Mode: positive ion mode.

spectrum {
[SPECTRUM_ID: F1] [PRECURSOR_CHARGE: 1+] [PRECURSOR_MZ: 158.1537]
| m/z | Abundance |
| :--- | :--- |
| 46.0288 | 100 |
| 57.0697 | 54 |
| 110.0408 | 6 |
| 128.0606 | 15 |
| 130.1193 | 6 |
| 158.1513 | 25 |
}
Fragments: 57.0697 C4H9+, 46.0288 CH4NO+. Likely formula C9H19NO ([M+H]+, ion C9H20NO+). (p = 0.88). Eluted at 108.3 min.

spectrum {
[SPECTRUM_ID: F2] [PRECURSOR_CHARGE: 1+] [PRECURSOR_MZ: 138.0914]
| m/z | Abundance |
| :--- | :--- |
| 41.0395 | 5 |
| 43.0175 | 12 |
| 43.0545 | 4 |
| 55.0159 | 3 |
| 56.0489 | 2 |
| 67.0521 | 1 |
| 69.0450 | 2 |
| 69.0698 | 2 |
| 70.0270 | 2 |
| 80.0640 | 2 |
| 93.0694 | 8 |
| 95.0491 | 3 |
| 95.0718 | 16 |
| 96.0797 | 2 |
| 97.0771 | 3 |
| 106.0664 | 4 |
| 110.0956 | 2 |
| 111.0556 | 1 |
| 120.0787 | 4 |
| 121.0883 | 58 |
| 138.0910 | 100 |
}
Losses from the precursor: CH3NO to 93.0694. Main product ions: 95.0491 C6H7O+, 93.0694 C7H9+, 69.0698 C5H9+, 43.0545 C3H7+, 43.0175 C2H3O+, 41.0395 C3H5+. Likely formula C8H11NO ([M+H]+, ion C8H12NO+). (p = 0.72). Eluted at 109.1 min.
Ranked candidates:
2,4,6-Trimethylpyridine 1-oxide, Cc1cc(C)[n+]([O-])c(C)c1 as [M+H]+ (25%)
1-hydroxy-2,4,5-trimethylpyridin-1-ium, Cc1cc(C)[n+](O)cc1C as [M]+ (13%)
1-hydroxy-2,3,6-trimethylpyridin-1-ium, Cc1ccc(C)[n+](O)c1C as [M]+ (9%)
1-hydroxy-2,3,4-trimethylpyridin-1-ium, Cc1cc[n+](O)c(C)c1C as [M]+ (7%)
2,3,5-trimethyl-1-oxidopyridin-1-ium, Cc1cc(C)c(C)[n+]([O-])c1 as [M+H]+ (4%)
none of these (42%)

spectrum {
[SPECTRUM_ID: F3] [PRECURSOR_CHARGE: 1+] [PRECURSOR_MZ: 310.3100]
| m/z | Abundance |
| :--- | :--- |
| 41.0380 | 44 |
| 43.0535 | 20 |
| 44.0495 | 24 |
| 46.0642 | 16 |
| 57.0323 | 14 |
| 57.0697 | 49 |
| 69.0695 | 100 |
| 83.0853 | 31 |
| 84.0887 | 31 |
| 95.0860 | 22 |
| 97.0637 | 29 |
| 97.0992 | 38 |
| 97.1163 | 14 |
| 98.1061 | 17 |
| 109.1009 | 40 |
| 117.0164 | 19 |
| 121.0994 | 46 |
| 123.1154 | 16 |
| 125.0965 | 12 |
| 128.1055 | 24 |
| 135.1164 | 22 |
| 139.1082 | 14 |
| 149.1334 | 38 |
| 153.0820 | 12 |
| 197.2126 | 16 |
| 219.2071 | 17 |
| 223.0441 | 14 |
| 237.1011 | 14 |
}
Peaks explained: 109.1009 C8H13+, 69.0695 C5H9+, 57.0697 C4H9+, 41.0380 C3H5+. A weak lead: FA 20:1 amide, C20H39NO, [M+H]+. (p = 0.60). Eluted at 109.2 min.

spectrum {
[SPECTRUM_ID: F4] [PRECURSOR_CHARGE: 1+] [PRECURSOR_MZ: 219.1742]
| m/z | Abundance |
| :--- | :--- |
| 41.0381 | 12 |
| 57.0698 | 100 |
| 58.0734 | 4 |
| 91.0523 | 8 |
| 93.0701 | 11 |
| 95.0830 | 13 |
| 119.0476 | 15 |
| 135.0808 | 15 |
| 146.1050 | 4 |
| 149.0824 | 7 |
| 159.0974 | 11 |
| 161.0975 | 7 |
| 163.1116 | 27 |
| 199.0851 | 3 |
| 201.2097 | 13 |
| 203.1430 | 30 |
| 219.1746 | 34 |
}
Losses from the precursor: C4H8 to 163.1116. Likely formula C15H22O ([M+H]+, ion C15H23O+). This scan alone may not settle the call. (p = 0.92). Eluted at 109.6 min.
Ranked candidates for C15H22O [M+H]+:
3,5-Di-tert-butylbenzaldehyde, CC(C)(C)c1cc(C=O)cc(C(C)(C)C)c1 (38%)
none of these (62%)

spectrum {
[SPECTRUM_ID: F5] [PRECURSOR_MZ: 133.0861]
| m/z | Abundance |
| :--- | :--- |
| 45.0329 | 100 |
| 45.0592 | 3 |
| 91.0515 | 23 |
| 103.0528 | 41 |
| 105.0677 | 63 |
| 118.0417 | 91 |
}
Likely formula C6H12O3 ([M+H]+, ion C6H13O3+). Some main peaks are unassigned, so the spectrum may be mixed. Eluted at 109.6 min.

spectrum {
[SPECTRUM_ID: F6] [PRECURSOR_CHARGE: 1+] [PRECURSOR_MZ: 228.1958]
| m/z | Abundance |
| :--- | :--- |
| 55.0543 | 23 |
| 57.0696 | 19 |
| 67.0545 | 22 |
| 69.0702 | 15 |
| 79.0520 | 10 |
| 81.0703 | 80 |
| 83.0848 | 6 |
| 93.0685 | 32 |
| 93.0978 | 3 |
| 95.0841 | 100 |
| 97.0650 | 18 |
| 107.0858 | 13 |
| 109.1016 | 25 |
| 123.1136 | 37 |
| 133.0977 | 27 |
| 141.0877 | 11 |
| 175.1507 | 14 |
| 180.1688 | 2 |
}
The ion is C13H26NO2+. This scan alone may not settle the call. Eluted at 109.8 min.

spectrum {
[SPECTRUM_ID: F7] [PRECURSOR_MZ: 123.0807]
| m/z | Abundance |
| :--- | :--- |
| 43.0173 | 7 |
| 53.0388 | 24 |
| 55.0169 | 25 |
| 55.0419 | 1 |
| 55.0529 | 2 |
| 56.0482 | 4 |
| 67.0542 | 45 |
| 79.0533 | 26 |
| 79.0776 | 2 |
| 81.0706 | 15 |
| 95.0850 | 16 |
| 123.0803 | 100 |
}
Losses from the precursor: CO to 95.0850, C2H2O to 81.0706, C5H8 to 55.0169. Likely formula C8H10O ([M+H]+, ion C8H11O+). This scan alone may not settle the call. (p = 0.89). Eluted at 110.2 min.

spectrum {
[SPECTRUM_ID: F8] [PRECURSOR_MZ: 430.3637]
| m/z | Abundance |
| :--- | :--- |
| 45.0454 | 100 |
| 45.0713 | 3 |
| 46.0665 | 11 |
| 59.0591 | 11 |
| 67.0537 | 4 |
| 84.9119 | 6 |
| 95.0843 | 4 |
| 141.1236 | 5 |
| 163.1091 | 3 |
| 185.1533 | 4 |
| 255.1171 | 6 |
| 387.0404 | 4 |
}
Candidate ion formulas, none certain: C23H48N3O4+ (score 0.19, explains 35%). Eluted at 110.5 min.

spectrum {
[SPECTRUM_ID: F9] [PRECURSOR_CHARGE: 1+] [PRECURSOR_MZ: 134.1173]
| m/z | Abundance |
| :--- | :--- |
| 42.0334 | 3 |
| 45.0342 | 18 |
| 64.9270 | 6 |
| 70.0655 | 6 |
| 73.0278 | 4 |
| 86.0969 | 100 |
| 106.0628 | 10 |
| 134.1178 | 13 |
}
Fragment formulas: 86.0969 C5H12N+, 45.0342 C2H5O+. Likely formula C6H15NO2 ([M+H]+, ion C6H16NO2+). (p = 0.90). Eluted at 110.6 min.

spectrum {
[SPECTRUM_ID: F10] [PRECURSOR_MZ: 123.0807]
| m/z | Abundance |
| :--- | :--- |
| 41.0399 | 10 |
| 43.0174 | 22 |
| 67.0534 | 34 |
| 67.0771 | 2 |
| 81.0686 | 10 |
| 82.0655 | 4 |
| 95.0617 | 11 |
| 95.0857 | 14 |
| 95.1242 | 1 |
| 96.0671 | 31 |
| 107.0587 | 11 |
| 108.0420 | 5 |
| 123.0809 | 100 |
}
Losses from the precursor: CO to 95.0857. Assigned ions: 95.0857 C7H11+, 67.0534 C5H7+, 43.0174 C2H3O+. Best ion formula, uncertain: C8H11O+. Eluted at 110.6 min.

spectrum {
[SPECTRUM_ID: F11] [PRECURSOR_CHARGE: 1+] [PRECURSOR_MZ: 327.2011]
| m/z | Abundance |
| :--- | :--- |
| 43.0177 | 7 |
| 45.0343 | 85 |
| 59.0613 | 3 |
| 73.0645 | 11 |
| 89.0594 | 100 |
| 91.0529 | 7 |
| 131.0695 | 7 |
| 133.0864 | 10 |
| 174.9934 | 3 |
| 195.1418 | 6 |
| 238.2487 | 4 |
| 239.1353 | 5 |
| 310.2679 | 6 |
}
Tentatively heptaethylene glycol, OCCOCCOCCOCCOCCOCCOCCO (C14H30O8, [M+H]+). This ion alone may not settle the call. (p = 0.56). Eluted at 110.6 min.

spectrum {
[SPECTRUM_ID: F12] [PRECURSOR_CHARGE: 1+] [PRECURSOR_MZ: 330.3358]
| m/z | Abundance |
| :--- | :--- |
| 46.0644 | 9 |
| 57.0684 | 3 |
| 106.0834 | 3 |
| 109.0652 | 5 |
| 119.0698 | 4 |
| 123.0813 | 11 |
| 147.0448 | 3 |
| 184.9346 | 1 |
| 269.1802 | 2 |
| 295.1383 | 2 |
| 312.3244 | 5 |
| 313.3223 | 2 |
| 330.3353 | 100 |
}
Losses from the precursor: H2O to 312.3244. Peaks explained: 312.3244 C20H42NO+, 46.0644 C2H8N+. Best ion formula, uncertain: C20H44NO2+. Eluted at 110.9 min.

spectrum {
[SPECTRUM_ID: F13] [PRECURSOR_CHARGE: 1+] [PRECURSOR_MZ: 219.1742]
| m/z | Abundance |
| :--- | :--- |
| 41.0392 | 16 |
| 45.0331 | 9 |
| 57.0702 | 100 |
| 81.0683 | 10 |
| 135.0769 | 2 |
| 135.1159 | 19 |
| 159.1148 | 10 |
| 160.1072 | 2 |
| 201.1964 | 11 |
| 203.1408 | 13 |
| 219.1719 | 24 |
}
Fragments: 135.1159 C10H15+, 57.0702 C4H9+. Likely formula C15H22O ([M+H]+, ion C15H23O+). Class: Benzene and substituted derivatives. (p = 0.70). Eluted at 111.3 min.
Ranked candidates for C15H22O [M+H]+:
3,5-Di-tert-butylbenzaldehyde, CC(C)(C)c1cc(C=O)cc(C(C)(C)C)c1 (30%)
none of these (70%)

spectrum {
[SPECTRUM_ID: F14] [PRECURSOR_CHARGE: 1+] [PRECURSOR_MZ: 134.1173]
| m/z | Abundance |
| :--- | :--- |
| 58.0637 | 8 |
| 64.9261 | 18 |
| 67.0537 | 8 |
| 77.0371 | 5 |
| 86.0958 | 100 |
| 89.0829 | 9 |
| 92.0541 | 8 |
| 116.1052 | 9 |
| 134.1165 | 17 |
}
Main product ions: 86.0958 C5H12N+, 67.0537 C5H7+. Likely formula C6H15NO2 ([M+H]+, ion C6H16NO2+). (p = 0.89). Eluted at 111.7 min.

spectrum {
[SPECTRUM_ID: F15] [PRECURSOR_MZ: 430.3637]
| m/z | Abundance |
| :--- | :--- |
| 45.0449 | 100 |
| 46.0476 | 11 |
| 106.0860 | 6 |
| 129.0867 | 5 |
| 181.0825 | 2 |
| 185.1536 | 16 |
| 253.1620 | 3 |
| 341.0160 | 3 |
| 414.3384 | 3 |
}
Fragments with one fitting formula: 106.0860 C4H12NO2+. Candidate ion formulas, none certain: C23H48N3O4+ (score 0.44, explains 50%). Eluted at 112.2 min.

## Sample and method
Sample origin: Homo sapiens
MS platform: 6545 Q-TOF LC/MS
Study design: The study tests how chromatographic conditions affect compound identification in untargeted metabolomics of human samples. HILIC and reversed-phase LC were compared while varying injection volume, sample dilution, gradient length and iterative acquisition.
Dose: 10 uL injection
Dataset: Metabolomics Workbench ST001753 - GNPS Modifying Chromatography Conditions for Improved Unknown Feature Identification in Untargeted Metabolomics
